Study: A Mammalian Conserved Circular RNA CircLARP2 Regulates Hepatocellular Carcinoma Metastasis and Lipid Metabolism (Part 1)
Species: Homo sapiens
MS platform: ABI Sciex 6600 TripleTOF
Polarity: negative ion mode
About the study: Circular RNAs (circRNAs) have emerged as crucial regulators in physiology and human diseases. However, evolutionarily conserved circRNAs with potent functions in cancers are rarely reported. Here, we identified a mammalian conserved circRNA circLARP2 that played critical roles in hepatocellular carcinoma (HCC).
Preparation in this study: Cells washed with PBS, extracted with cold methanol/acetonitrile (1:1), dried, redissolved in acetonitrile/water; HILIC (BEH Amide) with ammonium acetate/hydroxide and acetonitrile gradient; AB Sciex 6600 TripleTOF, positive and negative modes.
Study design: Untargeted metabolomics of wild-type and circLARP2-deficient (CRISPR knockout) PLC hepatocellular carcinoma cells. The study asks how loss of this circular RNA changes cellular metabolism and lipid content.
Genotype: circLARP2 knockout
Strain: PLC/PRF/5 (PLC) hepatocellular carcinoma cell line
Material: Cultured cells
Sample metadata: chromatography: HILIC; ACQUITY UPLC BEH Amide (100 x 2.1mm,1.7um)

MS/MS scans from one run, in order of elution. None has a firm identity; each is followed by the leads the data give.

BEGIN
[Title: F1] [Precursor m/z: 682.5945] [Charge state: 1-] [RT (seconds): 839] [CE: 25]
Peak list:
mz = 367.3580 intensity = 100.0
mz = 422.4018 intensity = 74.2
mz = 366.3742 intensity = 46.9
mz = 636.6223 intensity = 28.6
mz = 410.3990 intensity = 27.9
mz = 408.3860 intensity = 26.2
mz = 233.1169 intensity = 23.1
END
The ion is C42H81ClNO3-. Another ion of the same compound would help confirm this. The spectrum may be mixed.

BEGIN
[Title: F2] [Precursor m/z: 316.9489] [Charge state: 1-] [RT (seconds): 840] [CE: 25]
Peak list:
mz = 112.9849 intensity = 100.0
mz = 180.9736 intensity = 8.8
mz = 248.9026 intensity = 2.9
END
Likely inorganic or metal-containing ion.

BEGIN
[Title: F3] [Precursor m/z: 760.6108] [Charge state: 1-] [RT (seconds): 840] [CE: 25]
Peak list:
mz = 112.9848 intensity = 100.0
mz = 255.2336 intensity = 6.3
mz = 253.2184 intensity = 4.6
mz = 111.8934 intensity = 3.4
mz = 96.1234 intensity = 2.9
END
The ion is C44H83NNaO7-. Another ion of the same compound would help confirm this.

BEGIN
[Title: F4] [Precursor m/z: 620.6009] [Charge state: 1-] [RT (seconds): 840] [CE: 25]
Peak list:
mz = 620.6002 intensity = 100.0 ann = C40H78NO3- (precursor)
mz = 364.3604 intensity = 60.3 ann = C24H46NO-
mz = 237.2224 intensity = 21.8 ann = C16H29O-
mz = 263.2383 intensity = 19.4 ann = C18H31O-
mz = 590.5914 intensity = 16.0 ann = C39H76NO2- (loss of CH2O)
mz = 338.3436 intensity = 12.9 ann = C22H44NO-
mz = 321.3177 intensity = 10.4 ann = C22H41O-
mz = 526.8608 intensity = 9.8
mz = 263.7693 intensity = 8.3
mz = 326.2874 intensity = 6.3
mz = 80.9020 intensity = 5.5
END
A weak lead: Cer 40:1;O2, C40H79NO3, [M-H]-.

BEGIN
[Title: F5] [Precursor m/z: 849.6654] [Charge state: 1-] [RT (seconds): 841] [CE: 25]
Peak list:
mz = 799.6722 intensity = 100.0
mz = 168.0428 intensity = 18.4 ann = C4H11NO4P-
mz = 78.9582 intensity = 4.9
mz = 441.1954 intensity = 2.0
END
Probably SM 42:1;O2, C47H95N2O6P, as [M+Cl]-.

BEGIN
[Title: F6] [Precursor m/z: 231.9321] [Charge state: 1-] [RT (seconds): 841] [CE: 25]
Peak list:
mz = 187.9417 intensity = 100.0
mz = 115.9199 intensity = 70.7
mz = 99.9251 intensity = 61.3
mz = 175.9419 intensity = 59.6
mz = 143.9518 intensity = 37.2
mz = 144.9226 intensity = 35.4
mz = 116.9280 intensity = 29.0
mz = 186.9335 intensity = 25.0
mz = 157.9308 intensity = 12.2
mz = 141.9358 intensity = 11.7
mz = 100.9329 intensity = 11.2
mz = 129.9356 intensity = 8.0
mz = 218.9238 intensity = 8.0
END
Likely inorganic or metal-containing ion.

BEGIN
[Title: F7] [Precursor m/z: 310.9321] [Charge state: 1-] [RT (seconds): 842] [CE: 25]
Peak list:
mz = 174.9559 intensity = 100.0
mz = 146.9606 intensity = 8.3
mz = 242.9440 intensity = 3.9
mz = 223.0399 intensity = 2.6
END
Likely inorganic or metal-containing ion.

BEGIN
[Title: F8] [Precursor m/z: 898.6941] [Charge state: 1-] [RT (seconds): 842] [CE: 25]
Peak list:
mz = 305.2496 intensity = 100.0 ann = C20H33O2-
mz = 838.6765 intensity = 56.6
mz = 112.9850 intensity = 19.4
mz = 333.2832 intensity = 12.8
mz = 301.9611 intensity = 9.3
mz = 394.7458 intensity = 8.1
mz = 292.0430 intensity = 8.0
END
A weak lead: PC O-42:3, C50H96NO7P, [M+HCOO]-.

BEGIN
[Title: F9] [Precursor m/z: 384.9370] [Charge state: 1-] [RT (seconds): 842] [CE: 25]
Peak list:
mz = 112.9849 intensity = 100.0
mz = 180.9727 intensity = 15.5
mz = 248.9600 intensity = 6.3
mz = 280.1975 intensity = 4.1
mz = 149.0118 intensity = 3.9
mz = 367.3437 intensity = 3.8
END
Reads as salt cluster ion (C6O6F9Na2-).

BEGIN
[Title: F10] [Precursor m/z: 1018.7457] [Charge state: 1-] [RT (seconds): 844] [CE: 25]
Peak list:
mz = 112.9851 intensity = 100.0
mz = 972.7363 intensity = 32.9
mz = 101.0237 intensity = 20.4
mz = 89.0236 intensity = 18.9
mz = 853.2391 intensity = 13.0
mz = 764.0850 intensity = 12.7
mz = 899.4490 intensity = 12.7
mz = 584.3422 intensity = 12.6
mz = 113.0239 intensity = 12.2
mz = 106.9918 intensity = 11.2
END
Tentative composition C55H104NO15-. Much of the strong signal is not assigned to this ion.

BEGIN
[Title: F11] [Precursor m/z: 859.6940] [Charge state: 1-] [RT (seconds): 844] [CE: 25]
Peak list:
mz = 799.6730 intensity = 100.0 ann = C46H92N2O6P- (loss of C2H4O2)
mz = 168.0429 intensity = 20.3 ann = C4H11NO4P-
mz = 78.9581 intensity = 7.0
END
Likely formula C47H95N2O6P ([M+HCOO]-, ion C48H96N2O8P-).

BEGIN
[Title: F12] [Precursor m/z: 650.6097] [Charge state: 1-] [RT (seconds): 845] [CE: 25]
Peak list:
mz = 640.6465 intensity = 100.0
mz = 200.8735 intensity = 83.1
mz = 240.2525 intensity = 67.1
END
Tentative composition C41H80NO4-. This scan alone may not settle the call.

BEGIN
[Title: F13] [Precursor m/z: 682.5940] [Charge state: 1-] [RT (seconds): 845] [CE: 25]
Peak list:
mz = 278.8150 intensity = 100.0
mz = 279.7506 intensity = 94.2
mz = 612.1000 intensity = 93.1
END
The ion is C42H81ClNO3-. Another ion of the same compound would help confirm this. Much of the strong signal is not assigned to this ion.

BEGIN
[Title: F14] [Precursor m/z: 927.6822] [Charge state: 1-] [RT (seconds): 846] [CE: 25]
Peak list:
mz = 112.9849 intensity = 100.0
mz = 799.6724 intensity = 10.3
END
The ion is C49H97N2NaO10P-. Another ion of the same compound would help confirm this.

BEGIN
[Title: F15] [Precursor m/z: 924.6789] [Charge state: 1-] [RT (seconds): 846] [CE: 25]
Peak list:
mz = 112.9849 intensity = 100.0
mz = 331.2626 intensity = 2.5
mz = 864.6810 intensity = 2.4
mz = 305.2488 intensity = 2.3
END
The ion is C50H93F3NO10-. Another ion of the same compound would help confirm this.

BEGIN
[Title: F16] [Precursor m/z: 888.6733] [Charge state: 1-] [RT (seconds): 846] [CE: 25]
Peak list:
mz = 253.2182 intensity = 100.0 ann = C16H29O2-
mz = 828.6745 intensity = 86.5
mz = 281.2490 intensity = 43.4 ann = C18H33O2-
mz = 255.2354 intensity = 28.6
mz = 367.3601 intensity = 27.8 ann = C24H47O2-
mz = 365.3430 intensity = 23.3 ann = C24H45O2-
mz = 168.0424 intensity = 17.6 ann = C8H8O4-•
mz = 339.3266 intensity = 16.7
mz = 337.3129 intensity = 12.8 ann = C22H41O2-
mz = 301.9478 intensity = 11.8
mz = 592.4332 intensity = 7.7
mz = 288.1404 intensity = 6.5 ann = C20H18NO-
mz = 119.9810 intensity = 6.4
mz = 90.9727 intensity = 6.3
mz = 83.8809 intensity = 6.1
mz = 181.8078 intensity = 5.8
END
Likely formula C48H94NO8P ([M+HCOO]-, ion C49H95NO10P-).

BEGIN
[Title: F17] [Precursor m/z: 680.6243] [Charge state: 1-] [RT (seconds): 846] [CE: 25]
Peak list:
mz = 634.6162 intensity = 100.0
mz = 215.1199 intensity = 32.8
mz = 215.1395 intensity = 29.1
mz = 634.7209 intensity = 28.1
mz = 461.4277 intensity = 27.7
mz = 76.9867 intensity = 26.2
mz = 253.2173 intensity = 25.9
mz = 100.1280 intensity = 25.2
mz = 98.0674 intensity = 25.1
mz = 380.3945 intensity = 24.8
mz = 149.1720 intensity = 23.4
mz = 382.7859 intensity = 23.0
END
The ion is C42H82NO5-. This scan alone may not settle the call. Much of the strong signal is not assigned to this ion.

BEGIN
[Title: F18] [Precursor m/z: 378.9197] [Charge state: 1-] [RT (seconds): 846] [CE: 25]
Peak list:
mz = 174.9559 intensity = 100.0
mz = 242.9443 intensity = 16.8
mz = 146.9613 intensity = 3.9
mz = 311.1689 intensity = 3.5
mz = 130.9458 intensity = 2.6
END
Likely inorganic or metal-containing ion.

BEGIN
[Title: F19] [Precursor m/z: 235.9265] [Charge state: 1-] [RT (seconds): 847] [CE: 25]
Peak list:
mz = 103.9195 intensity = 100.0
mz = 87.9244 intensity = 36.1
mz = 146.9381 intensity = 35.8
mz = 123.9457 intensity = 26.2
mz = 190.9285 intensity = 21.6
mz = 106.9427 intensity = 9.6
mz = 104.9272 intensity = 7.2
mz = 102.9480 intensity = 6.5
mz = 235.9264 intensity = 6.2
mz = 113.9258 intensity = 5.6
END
Likely inorganic or metal-containing ion.

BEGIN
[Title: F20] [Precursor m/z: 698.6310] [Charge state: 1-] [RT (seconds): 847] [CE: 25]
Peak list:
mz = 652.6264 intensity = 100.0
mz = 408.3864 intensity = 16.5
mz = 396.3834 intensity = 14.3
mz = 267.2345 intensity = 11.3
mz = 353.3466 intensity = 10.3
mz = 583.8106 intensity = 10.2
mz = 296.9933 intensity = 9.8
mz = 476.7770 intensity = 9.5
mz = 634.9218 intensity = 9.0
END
Precursor loses CH2O2 to 652.6264. Tentative formulas, best first: C42H84NO6- 0.57. Under C42H84NO6-: fragments: 652.6264 C41H82NO4-, 408.3864 C26H50NO2-, 267.2345 C17H31O2-. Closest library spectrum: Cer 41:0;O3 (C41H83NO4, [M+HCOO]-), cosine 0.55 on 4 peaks; too weak to name it.

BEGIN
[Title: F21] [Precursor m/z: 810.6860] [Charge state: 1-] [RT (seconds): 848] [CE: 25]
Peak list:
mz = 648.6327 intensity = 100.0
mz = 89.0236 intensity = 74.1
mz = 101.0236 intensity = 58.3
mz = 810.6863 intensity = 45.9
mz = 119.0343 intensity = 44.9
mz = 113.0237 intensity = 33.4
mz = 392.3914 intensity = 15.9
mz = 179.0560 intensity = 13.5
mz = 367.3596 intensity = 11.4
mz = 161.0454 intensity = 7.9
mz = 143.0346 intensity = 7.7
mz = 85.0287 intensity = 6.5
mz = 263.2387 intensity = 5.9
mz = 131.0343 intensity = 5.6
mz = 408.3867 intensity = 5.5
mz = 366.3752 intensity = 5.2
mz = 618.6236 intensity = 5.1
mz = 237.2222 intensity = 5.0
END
[M-H]- of HexCer 42:1;O2, C48H93NO8.

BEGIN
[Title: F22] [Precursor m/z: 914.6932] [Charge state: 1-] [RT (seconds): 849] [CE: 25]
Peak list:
mz = 102.9560 intensity = 100.0
mz = 281.2497 intensity = 90.2 ann = C18H33O2-
mz = 279.2344 intensity = 87.3 ann = C18H31O2-
mz = 854.6677 intensity = 63.6 ann = C49H93NO8P- (loss of C2H4O2)
mz = 365.3455 intensity = 34.8
mz = 367.3606 intensity = 24.5
mz = 253.2183 intensity = 14.1 ann = C16H29O2-
mz = 236.1057 intensity = 13.9 ann = C9H19NO4P-
mz = 293.1778 intensity = 12.8
mz = 103.0395 intensity = 9.4 ann = C4H7O3-
mz = 281.2826 intensity = 8.6
mz = 221.1536 intensity = 8.2
mz = 168.0420 intensity = 7.9
mz = 643.1214 intensity = 7.4
mz = 143.9933 intensity = 6.9 ann = C4H2NO5-
mz = 393.3721 intensity = 6.7
mz = 587.3965 intensity = 6.3
mz = 643.4590 intensity = 6.2 ann = C32H68O10P-
END
Tentative composition C51H97NO10P-.

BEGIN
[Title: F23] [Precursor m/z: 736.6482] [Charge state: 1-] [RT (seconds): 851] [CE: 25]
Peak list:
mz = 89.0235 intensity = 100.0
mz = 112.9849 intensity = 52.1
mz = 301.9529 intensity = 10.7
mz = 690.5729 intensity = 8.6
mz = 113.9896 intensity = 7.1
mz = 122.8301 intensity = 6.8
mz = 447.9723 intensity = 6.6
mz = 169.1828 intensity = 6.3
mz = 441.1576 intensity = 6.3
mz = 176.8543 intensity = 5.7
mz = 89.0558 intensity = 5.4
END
Tentative composition C45H86NO6-. Another ion of the same compound would help confirm this.

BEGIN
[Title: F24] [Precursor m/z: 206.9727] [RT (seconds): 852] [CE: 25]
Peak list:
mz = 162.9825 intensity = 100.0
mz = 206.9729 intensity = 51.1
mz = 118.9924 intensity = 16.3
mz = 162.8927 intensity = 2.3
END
Likely inorganic or metal-containing ion.

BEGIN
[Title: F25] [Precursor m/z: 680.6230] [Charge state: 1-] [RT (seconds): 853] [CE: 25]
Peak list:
mz = 634.6167 intensity = 100.0 ann = C41H80NO3- (loss of CH2O2)
mz = 419.0663 intensity = 17.2
mz = 334.3406 intensity = 15.6
mz = 380.1544 intensity = 15.4
mz = 169.1811 intensity = 15.3
mz = 83.0609 intensity = 14.2
mz = 83.9083 intensity = 13.6
END
Tentative composition C42H82NO5-.
